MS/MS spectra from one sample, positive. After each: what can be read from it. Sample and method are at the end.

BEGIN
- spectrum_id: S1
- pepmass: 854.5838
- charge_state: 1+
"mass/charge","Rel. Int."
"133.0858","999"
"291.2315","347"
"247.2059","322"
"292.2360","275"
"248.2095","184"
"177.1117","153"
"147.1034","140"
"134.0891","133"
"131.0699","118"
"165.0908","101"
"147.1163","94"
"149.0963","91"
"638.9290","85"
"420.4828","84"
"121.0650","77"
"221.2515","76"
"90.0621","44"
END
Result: Best ion formula, uncertain: C43H84NO15+. Estimated probability 0.53. Retention time: 126 s.
Peak assignments: 121.0650 C8H9O+; 131.0699 C6H11O3+; 133.0858 C6H13O3+; 147.1163 C11H15+; 149.0963 C10H13O+; 165.0908 C10H13O2+; 177.1117 C8H17O4+; 247.2059 C17H27O+; 291.2315 C19H31O2+

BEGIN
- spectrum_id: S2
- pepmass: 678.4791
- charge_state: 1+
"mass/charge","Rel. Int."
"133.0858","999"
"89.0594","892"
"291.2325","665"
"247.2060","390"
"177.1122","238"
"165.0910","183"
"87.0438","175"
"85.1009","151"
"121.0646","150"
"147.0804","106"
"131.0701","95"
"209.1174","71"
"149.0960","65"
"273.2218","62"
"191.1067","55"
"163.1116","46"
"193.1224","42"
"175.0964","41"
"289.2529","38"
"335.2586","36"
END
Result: [M+NH4]+ of C35H64O11; a weak lead is CCCCCCCCCc1ccc(OCCOCCOCCOCCOCCOCCOCCOCCOCCOCCO)cc1 or something close to it. Likely class: Phenol ethers. Estimated probability 0.52. Retention time: 127 s.
Peak assignments: 85.1009 C6H13+; 87.0438 C4H7O2+; 89.0594 C4H9O2+; 121.0646 C8H9O+; 131.0701 C6H11O3+; 133.0858 C6H13O3+; 147.0804 C10H11O+; 149.0960 C10H13O+; 163.1116 C11H15O+; 165.0910 C10H13O2+; 175.0964 C8H15O4+; 177.1122 C8H17O4+; 191.1067 C12H15O2+; 193.1224 C12H17O2+; 209.1174 C12H17O3+; 247.2060 C17H27O+
Chance of each structure for C35H64O11 [M+NH4]+: CCCCCCCCCc1ccc(OCCOCCOCCOCCOCCOCCOCCOCCOCCOCCO)cc1: 18%; CCCCCCC(C)(C)c1ccc(OCCOCCOCCOCCOCCOCCOCCOCCOCCOCCO)cc1: 14%; CC(C)CC(C)CC(C)c1ccc(OCCOCCOCCOCCOCCOCCOCCOCCOCCOCCO)cc1: 6%; none of these: 62%

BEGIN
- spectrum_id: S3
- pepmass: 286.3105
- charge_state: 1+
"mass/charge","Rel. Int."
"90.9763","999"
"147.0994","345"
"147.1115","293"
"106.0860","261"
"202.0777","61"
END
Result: Best ion formula, uncertain: C18H40NO+. Much of the strong signal is not assigned to this ion. Retention time: 123 s.

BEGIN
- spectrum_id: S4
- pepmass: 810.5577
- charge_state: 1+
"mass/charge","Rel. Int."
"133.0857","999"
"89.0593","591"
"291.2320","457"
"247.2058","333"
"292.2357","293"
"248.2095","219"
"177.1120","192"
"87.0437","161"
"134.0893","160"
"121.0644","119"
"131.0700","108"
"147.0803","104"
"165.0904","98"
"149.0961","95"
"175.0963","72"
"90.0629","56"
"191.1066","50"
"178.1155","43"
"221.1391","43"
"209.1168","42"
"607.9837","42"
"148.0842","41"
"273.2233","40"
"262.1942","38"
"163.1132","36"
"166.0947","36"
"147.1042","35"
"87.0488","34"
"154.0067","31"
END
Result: [M+NH4]+ of C41H76O14; a weak lead is CCCCCCCCCc1ccc(OCCOCCOCCOCCOCCOCCOCCOCCOCCOCCOCCOCCOCCO)cc1 or something close to it. This scan alone may not settle the call. Estimated probability 0.52. Retention time: 125 s.
Peak assignments: 87.0437 C4H7O2+; 89.0593 C4H9O2+; 121.0644 C8H9O+; 131.0700 C6H11O3+; 133.0857 C6H13O3+; 147.0803 C10H11O+; 149.0961 C10H13O+; 165.0904 C10H13O2+; 175.0963 C8H15O4+; 177.1120 C8H17O4+; 191.1066 C12H15O2+; 209.1168 C12H17O3+; 247.2058 C17H27O+; 291.2320 C19H31O2+
Chance of each structure for C41H76O14 [M+NH4]+: CCCCCCCCCc1ccc(OCCOCCOCCOCCOCCOCCOCCOCCOCCOCCOCCOCCOCCO)cc1: 31%; CCC(C)CCC(CC)c1ccc(OCCOCCOCCOCCOCCOCCOCCOCCOCCOCCOCCOCCOCCO)cc1: 5%; CCCCCCC(C)(C)c1ccc(OCCOCCOCCOCCOCCOCCOCCOCCOCCOCCOCCOCCOCCO)cc1: 4%; CCCCCC(C)(CC)c1ccc(OCCOCCOCCOCCOCCOCCOCCOCCOCCOCCOCCOCCOCCO)cc1: 3%; none of these: 57%

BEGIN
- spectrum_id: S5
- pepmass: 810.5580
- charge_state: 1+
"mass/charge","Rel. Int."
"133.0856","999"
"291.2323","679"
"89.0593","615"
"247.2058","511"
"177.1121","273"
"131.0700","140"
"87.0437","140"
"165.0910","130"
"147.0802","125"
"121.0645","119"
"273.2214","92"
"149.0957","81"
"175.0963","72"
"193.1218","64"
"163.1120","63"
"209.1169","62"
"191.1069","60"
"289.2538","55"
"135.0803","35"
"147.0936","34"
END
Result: [M+NH4]+ of C41H76O14; a weak lead is CCCCCCCCCc1ccc(OCCOCCOCCOCCOCCOCCOCCOCCOCCOCCOCCOCCOCCO)cc1 or something close to it. Likely class: Phenol ethers. Estimated probability 0.52. Retention time: 128 s.
Peak assignments: 87.0437 C4H7O2+; 89.0593 C4H9O2+; 121.0645 C8H9O+; 131.0700 C6H11O3+; 133.0856 C6H13O3+; 147.0802 C10H11O+; 149.0957 C10H13O+; 163.1120 C11H15O+; 165.0910 C10H13O2+; 175.0963 C8H15O4+; 177.1121 C8H17O4+; 191.1069 C12H15O2+; 193.1218 C12H17O2+; 209.1169 C12H17O3+; 247.2058 C17H27O+; 273.2214 C19H29O+
Chance of each structure for C41H76O14 [M+NH4]+: CCCCCCCCCc1ccc(OCCOCCOCCOCCOCCOCCOCCOCCOCCOCCOCCOCCOCCO)cc1: 38%; CCC(C)CCC(CC)c1ccc(OCCOCCOCCOCCOCCOCCOCCOCCOCCOCCOCCOCCOCCO)cc1: 6%; CCCCCCC(C)(C)c1ccc(OCCOCCOCCOCCOCCOCCOCCOCCOCCOCCOCCOCCOCCO)cc1: 5%; CCCCCC(C)(CC)c1ccc(OCCOCCOCCOCCOCCOCCOCCOCCOCCOCCOCCOCCOCCO)cc1: 4%; none of these: 47%

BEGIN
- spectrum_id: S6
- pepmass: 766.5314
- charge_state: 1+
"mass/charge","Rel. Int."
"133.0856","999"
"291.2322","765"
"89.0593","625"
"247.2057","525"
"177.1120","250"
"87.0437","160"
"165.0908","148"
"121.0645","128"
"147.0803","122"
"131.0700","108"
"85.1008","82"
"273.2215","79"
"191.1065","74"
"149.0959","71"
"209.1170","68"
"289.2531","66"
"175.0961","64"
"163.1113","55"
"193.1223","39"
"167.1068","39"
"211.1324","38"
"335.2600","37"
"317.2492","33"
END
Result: [M+NH4]+ of C39H72O13; a weak lead is CCCCCCCCCc1ccc(OCCOCCOCCOCCOCCOCCOCCOCCOCCOCCOCCOCCO)cc1 or something close to it. Estimated probability 0.52. Retention time: 124 s.
Peak assignments: 85.1008 C6H13+; 87.0437 C4H7O2+; 89.0593 C4H9O2+; 121.0645 C8H9O+; 131.0700 C6H11O3+; 133.0856 C6H13O3+; 147.0803 C10H11O+; 149.0959 C10H13O+; 163.1113 C11H15O+; 165.0908 C10H13O2+; 175.0961 C8H15O4+; 177.1120 C8H17O4+; 191.1065 C12H15O2+; 209.1170 C12H17O3+; 247.2057 C17H27O+; 273.2215 C19H29O+; 291.2322 C19H31O2+
Chance of each structure for C39H72O13 [M+NH4]+: CCCCCCCCCc1ccc(OCCOCCOCCOCCOCCOCCOCCOCCOCCOCCOCCOCCO)cc1: 33%; CCCCCCC(C)(C)c1ccc(OCCOCCOCCOCCOCCOCCOCCOCCOCCOCCOCCOCCO)cc1: 4%; none of these: 63%

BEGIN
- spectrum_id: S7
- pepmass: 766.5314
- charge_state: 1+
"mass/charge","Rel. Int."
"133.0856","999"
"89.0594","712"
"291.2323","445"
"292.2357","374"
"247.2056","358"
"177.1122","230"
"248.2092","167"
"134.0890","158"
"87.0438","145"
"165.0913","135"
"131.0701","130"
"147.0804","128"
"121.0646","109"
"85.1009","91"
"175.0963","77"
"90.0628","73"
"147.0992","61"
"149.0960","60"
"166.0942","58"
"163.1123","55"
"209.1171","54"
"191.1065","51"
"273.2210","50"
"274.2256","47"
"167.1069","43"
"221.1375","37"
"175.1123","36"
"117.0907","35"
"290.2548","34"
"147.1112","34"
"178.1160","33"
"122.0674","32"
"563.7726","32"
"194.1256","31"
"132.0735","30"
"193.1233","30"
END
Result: [M+NH4]+ of C39H72O13; a weak lead is CCCCCCCCCc1ccc(OCCOCCOCCOCCOCCOCCOCCOCCOCCOCCOCCOCCO)cc1 or something close to it. Estimated probability 0.52. Retention time: 125 s.
Peak assignments: 85.1009 C6H13+; 87.0438 C4H7O2+; 89.0594 C4H9O2+; 121.0646 C8H9O+; 131.0701 C6H11O3+; 133.0856 C6H13O3+; 147.0804 C10H11O+; 149.0960 C10H13O+; 163.1123 C11H15O+; 165.0913 C10H13O2+; 167.1069 C10H15O2+; 175.0963 C8H15O4+; 177.1122 C8H17O4+; 191.1065 C12H15O2+; 209.1171 C12H17O3+; 247.2056 C17H27O+; 273.2210 C19H29O+
Chance of each structure for C39H72O13 [M+NH4]+: CCCCCCCCCc1ccc(OCCOCCOCCOCCOCCOCCOCCOCCOCCOCCOCCOCCO)cc1: 33%; CCCCCCC(C)(C)c1ccc(OCCOCCOCCOCCOCCOCCOCCOCCOCCOCCOCCOCCO)cc1: 4%; none of these: 63%

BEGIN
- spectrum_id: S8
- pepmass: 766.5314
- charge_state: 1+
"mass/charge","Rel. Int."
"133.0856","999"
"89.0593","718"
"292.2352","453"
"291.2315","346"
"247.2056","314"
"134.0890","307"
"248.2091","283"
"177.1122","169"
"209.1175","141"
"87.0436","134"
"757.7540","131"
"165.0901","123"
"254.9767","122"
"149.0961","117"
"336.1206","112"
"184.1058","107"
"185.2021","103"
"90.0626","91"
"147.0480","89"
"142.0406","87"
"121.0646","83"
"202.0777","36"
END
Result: [M+NH4]+ of C39H72O13; a weak lead is CCCCCCCCCc1ccc(OCCOCCOCCOCCOCCOCCOCCOCCOCCOCCOCCOCCO)cc1 or something close to it. Estimated probability 0.51. Retention time: 126 s.
Peak assignments: 87.0436 C4H7O2+; 89.0593 C4H9O2+; 121.0646 C8H9O+; 133.0856 C6H13O3+; 149.0961 C10H13O+; 165.0901 C10H13O2+; 177.1122 C8H17O4+; 209.1175 C12H17O3+; 247.2056 C17H27O+; 291.2315 C19H31O2+; 336.1206 C17H20O7+•
Chance of each structure for C39H72O13 [M+NH4]+: CCCCCCCCCc1ccc(OCCOCCOCCOCCOCCOCCOCCOCCOCCOCCOCCOCCO)cc1: 35%; none of these: 65%

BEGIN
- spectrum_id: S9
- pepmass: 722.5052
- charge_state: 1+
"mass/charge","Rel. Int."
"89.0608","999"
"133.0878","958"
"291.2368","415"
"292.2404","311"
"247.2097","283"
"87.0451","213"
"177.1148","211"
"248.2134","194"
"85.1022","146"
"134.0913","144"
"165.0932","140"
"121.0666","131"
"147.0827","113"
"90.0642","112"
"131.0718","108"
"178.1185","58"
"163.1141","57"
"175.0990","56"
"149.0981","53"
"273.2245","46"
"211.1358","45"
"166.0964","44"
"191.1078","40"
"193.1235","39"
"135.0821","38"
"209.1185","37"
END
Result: The ion is C37H72NO12+. This scan alone may not settle the call. Retention time: 125 s.

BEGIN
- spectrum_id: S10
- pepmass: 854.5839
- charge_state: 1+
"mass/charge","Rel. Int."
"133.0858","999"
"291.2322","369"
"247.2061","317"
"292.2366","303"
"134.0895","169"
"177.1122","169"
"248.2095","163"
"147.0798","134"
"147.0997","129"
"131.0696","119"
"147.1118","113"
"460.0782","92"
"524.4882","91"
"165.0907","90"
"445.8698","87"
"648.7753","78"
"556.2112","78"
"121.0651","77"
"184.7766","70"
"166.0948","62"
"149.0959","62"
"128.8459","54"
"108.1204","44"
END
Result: [M+NH4]+ of C43H80O15; a weak lead is CCCCCCCCCc1ccc(OCCOCCOCCOCCOCCOCCOCCOCCOCCOCCOCCOCCOCCOCCO)cc1 or something close to it. This scan alone may not settle the call. Estimated probability 0.51. Retention time: 123 s.
Peak assignments: 121.0651 C8H9O+; 131.0696 C6H11O3+; 133.0858 C6H13O3+; 147.0798 C10H11O+; 149.0959 C10H13O+; 165.0907 C10H13O2+; 177.1122 C8H17O4+; 247.2061 C17H27O+; 291.2322 C19H31O2+
Chance of each structure for C43H80O15 [M+NH4]+: CCCCCCCCCc1ccc(OCCOCCOCCOCCOCCOCCOCCOCCOCCOCCOCCOCCOCCOCCO)cc1: 16%; CCC(C)CCC(CC)c1ccc(OCCOCCOCCOCCOCCOCCOCCOCCOCCOCCOCCOCCOCCOCCO)cc1: 3%; none of these: 81%

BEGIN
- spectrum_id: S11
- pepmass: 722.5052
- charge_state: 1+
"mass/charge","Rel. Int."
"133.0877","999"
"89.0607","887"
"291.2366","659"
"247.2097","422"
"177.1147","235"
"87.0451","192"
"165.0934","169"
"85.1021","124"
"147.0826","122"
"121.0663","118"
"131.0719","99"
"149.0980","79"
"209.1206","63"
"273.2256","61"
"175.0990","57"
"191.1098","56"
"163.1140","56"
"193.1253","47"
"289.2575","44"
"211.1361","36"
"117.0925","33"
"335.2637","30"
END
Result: The ion is C37H72NO12+. This scan alone may not settle the call. Retention time: 125 s.

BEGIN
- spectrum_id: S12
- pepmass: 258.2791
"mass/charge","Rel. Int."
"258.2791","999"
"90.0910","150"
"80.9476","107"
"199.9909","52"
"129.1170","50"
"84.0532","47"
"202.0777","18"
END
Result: Best ion formula, uncertain: C16H36NO+. Retention time: 126 s.

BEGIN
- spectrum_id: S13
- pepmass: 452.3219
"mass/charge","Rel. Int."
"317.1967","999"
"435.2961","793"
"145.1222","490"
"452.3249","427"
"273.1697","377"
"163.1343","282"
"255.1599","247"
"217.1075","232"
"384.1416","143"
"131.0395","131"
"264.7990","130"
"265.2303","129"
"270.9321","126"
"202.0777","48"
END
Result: Best ion formula, uncertain: C22H46NO8+. Much of the strong signal is not assigned to this ion. Retention time: 124 s.

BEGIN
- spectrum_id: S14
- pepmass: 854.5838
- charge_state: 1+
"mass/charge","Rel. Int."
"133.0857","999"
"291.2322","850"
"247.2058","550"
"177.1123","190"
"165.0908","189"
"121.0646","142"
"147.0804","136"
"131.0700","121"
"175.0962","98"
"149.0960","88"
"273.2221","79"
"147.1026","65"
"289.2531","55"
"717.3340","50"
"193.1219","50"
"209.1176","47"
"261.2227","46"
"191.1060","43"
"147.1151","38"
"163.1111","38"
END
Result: [M+NH4]+ of C43H80O15; a weak lead is CCCCCCCCCc1ccc(OCCOCCOCCOCCOCCOCCOCCOCCOCCOCCOCCOCCOCCOCCO)cc1 or something close to it. Likely class: Phenol ethers. Estimated probability 0.52. Retention time: 125 s.
Peak assignments: 121.0646 C8H9O+; 131.0700 C6H11O3+; 133.0857 C6H13O3+; 147.0804 C10H11O+; 149.0960 C10H13O+; 165.0908 C10H13O2+; 175.0962 C8H15O4+; 177.1123 C8H17O4+; 191.1060 C12H15O2+; 193.1219 C12H17O2+; 209.1176 C12H17O3+; 247.2058 C17H27O+; 291.2322 C19H31O2+
Chance of each structure for C43H80O15 [M+NH4]+: CCCCCCCCCc1ccc(OCCOCCOCCOCCOCCOCCOCCOCCOCCOCCOCCOCCOCCOCCO)cc1: 23%; CCC(C)CCC(CC)c1ccc(OCCOCCOCCOCCOCCOCCOCCOCCOCCOCCOCCOCCOCCOCCO)cc1: 4%; CCCCCCC(C)(C)c1ccc(OCCOCCOCCOCCOCCOCCOCCOCCOCCOCCOCCOCCOCCOCCO)cc1: 3%; none of these: 70%

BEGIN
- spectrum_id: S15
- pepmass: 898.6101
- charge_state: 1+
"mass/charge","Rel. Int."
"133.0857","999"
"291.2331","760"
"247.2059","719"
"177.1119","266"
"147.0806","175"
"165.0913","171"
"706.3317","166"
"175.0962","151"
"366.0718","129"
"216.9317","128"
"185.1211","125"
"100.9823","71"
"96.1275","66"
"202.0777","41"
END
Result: Likely formula C45H84O16 ([M+NH4]+, ion C45H88NO16+). Likely class: Phenol ethers. Estimated probability 0.87. Retention time: 126 s.
Peak assignments: 133.0857 C6H13O3+; 147.0806 C10H11O+; 165.0913 C10H13O2+; 175.0962 C8H15O4+; 177.1119 C8H17O4+; 247.2059 C17H27O+
Chance of each structure for C45H84O16 [M+NH4]+: CCCCCCCCCc1ccc(OCCOCCOCCOCCOCCOCCOCCOCCOCCOCCOCCOCCOCCOCCOCCO)cc1: 48%; CCCCCCCCCc1ccccc1OCCOCCOCCOCCOCCOCCOCCOCCOCCOCCOCCOCCOCCOCCOCCO: 4%; none of these: 48%

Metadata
Instrument: Orbitrap ID-X
Preparation in this study: Reverse phase Acquity HSS T3 column (2.1x150 mm, 1.8 um), ACN/water and IPA/ACN with ammonium formate and formic acid, 23 min gradient; Orbitrap ID-X, positive mode, MSn with ion trap MS3.
Run type: pooled QC
Method: reverse phase, positive mode, MS/MS without DDA, Orbitrap ID-X
Title: Komagataella phaffii lipids RP IDX
